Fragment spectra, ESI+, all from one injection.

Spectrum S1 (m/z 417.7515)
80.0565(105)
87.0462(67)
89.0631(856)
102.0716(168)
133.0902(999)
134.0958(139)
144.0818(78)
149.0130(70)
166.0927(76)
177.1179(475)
Small ions: 144.0818 C10H10N+. No formula scored well. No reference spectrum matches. RT 254 s.

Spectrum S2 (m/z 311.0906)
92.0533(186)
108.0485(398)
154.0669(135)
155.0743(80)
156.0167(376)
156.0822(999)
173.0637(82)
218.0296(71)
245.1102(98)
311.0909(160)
Small ions: 156.0822 C11H10N+. Ranked ion formulas (unconfirmed): C14H19N2O2S2+ (score 0.36, explains 72%). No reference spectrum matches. RT 263 s.

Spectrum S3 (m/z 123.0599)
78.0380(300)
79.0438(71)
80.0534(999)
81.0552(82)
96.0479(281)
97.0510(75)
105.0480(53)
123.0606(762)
Mass differences fit HNCO to 80.0534, CH3NO to 78.0380. No formula scored well. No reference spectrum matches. RT 269 s.

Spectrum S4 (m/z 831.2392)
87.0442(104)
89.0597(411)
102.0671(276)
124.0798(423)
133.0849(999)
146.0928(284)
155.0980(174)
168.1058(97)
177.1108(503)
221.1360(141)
Small ions: 89.0597 C4H9O2+, 87.0442 C4H7O2+. Often a marker: 89.0597 (polyethylene glycol unit); isomers are possible. No formula scored well. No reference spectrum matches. RT 325 s.

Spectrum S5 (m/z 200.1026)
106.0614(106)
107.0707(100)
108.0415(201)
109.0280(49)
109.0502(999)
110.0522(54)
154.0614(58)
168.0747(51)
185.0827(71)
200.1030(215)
Small ions: 107.0707 C4H11O3+. No formula scored well. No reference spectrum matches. RT 338 s.

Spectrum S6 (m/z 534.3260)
89.0614(86) C4H9O2+
102.0690(38)
104.1104(136)
123.0560(101)
133.0903(110) C9H11N+•
184.0772(999) C12H10NO+
190.9575(41)
341.1329(51)
520.3512(41)
534.3226(111) precursor
Probably PC 18:2, C26H48NO8P, as [M+H]+. This scan alone may not settle the call. RT 359 s.

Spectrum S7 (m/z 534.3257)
104.1086(190) C5H14NO+
124.0819(44)
125.0003(91) C2H6O4P+
184.0770(999) C12H10NO+
185.0785(61)
277.2191(36)
341.1387(41) C13H26O8P+
516.3185(40)
520.3455(54)
534.3293(277) precursor
A weak lead: PC 18:2, C26H48NO8P, [M+H]+. RT 364 s.

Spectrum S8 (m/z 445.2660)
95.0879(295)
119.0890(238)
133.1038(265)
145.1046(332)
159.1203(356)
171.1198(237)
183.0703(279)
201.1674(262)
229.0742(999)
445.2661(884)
No formula scored well. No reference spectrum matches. RT 460 s.

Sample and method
Source given for the study: food metagenome
Mass spectrometer: maXis
Preparation in this study: Standard ethanol extraction of food; C18 reversed-phase UHPLC, Bruker maXis Impact, positive polarity LC-MS/MS.
Material: food
Extract: ethanol
Method: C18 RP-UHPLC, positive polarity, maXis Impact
Project: GFOP - Food - Plate9 complex
Repository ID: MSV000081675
